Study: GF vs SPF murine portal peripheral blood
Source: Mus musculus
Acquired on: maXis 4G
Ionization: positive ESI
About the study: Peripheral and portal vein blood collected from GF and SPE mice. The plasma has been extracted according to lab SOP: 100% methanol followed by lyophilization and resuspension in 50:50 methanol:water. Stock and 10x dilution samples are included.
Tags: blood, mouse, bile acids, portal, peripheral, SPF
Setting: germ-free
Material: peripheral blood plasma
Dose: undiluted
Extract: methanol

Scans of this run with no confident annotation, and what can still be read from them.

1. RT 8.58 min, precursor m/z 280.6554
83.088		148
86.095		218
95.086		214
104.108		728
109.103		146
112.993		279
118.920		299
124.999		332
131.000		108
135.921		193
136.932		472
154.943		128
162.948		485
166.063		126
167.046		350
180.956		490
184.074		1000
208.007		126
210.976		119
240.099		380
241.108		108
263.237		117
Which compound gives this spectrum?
Reads as inorganic or metal-containing ion. Estimated probability 0.80.

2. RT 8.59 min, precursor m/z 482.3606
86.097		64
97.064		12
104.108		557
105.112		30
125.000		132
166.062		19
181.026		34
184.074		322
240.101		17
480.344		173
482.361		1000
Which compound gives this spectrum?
Probably LPC O-16:0, C24H52NO6P, as [M+H]+. Estimated probability 0.74.
Fragment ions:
- 86.097: C5H12N+
- 104.108: C5H14NO+
- 125.000: C2H6O4P+
- 181.026: C5H10O5P+
- 184.074: C5H15NO4P+
- 482.361: C24H53NO6P+ (precursor)

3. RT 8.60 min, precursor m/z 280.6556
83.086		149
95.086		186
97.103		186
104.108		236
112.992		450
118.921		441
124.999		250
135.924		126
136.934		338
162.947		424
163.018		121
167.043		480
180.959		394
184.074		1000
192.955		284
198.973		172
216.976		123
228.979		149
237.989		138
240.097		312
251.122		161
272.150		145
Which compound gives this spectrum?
Reads as inorganic or metal-containing ion. A better scan would help confirm this. Estimated probability 0.78.

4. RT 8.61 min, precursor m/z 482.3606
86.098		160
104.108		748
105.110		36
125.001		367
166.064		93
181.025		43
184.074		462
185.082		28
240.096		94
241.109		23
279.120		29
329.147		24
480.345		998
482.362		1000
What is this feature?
Probably LPC O-16:0, C24H52NO6P, as [M+H]+. Estimated probability 0.72.
Fragment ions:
- 86.098: C5H12N+
- 104.108: C5H14NO+
- 125.001: C2H6O4P+
- 166.064: C5H13NO3P+
- 184.074: C5H15NO4P+
- 482.362: C24H53NO6P+ (precursor)

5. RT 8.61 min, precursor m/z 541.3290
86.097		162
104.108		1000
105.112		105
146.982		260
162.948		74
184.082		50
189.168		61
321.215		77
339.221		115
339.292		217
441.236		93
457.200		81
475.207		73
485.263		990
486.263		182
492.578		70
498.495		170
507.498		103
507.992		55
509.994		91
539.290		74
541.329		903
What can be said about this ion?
By mass alone: 104.108 C5H14NO+, 86.097 C5H12N+.

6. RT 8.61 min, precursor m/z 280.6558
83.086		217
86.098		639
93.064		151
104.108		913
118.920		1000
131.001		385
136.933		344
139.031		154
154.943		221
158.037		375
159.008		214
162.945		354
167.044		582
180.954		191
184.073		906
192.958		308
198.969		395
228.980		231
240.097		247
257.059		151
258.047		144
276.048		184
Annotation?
Reads as inorganic or metal-containing ion. A better scan would help confirm this. Estimated probability 0.78.

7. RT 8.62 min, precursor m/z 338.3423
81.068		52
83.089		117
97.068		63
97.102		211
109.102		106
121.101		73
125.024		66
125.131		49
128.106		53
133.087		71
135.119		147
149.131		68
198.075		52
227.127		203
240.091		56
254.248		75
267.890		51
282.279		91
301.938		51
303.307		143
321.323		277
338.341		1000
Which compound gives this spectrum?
The ion is C22H44NO+.

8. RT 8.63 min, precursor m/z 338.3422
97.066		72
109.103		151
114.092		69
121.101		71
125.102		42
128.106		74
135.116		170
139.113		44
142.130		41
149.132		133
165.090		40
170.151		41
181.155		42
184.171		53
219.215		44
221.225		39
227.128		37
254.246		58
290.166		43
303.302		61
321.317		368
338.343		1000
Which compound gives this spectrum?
Probably FA 22:1 amide, C22H43NO, as [M+H]+. Estimated probability 0.88.
Fragment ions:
- 97.066: C6H9O+
- 109.103: C8H13+
- 114.092: C6H12NO+
- 121.101: C9H13+
- 139.113: C9H15O+
- 149.132: C11H17+
- 184.171: C11H22NO+
- 321.317: C22H41O+
- 338.343: C22H44NO+ (precursor)

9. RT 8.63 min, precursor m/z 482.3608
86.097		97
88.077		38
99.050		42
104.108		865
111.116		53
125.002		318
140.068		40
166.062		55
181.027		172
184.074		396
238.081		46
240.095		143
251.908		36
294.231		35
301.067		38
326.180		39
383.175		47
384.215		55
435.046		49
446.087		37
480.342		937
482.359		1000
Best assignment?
Probably LPC O-16:0, C24H52NO6P, as [M+H]+. Estimated probability 0.70.
Fragment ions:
- 86.097: C5H12N+
- 88.077: C4H10NO+
- 104.108: C5H14NO+
- 111.116: C8H15+
- 125.002: C2H6O4P+
- 166.062: C5H13NO3P+
- 181.027: C5H10O5P+
- 184.074: C5H15NO4P+
- 482.359: C24H53NO6P+ (precursor)

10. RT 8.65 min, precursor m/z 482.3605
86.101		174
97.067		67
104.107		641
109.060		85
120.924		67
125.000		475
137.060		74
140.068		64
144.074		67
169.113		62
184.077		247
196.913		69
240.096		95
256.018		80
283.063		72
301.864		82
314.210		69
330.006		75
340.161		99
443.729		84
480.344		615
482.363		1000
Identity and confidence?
The ion is C24H53NO6P+. A better scan would help confirm this.

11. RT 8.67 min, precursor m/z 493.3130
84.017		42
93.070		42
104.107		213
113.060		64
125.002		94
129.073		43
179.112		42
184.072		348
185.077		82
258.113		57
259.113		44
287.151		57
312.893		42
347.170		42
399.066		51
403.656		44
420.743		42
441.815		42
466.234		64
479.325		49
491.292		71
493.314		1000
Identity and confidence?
By mass alone: 104.107 C5H14NO+, 93.070 C7H9+.

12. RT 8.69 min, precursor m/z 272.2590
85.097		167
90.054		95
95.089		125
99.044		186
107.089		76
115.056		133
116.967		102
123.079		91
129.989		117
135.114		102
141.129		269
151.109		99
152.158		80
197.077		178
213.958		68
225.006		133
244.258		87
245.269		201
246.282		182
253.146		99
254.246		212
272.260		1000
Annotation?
Likely formula C16H33NO2 ([M+H]+, ion C16H34NO2+).

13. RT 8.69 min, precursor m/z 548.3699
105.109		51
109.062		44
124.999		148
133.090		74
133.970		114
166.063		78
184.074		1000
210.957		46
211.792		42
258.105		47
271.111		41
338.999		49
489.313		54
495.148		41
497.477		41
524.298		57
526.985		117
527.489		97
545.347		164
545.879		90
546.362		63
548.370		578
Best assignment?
Ion formula probably C28H55NO7P+. Likely class: Glycerophospholipids. Estimated probability 0.57.
Fragment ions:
- 124.999: C2H6O4P+
- 166.063: C5H13NO3P+
- 184.074: C5H15NO4P+
- 548.370: C28H55NO7P+ (precursor)

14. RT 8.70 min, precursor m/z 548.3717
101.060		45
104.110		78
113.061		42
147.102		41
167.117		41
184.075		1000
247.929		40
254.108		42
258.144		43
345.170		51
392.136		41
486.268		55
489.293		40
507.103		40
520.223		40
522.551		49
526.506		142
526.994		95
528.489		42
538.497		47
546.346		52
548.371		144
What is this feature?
Tentatively the lipid LPC 20:2 (C28H54NO7P, [M+H]+). Estimated probability 0.69.
Fragment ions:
- 101.060: C5H9O2+
- 113.061: C6H9O2+
- 147.102: C7H15O3+
- 184.075: C5H15NO4P+
- 548.371: C28H55NO7P+ (precursor)

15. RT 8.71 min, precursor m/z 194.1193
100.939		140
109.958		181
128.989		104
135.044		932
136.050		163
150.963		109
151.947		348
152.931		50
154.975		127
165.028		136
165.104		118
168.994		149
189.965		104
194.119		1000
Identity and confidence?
The ion is C11H16NO2+. A better scan would help confirm this.
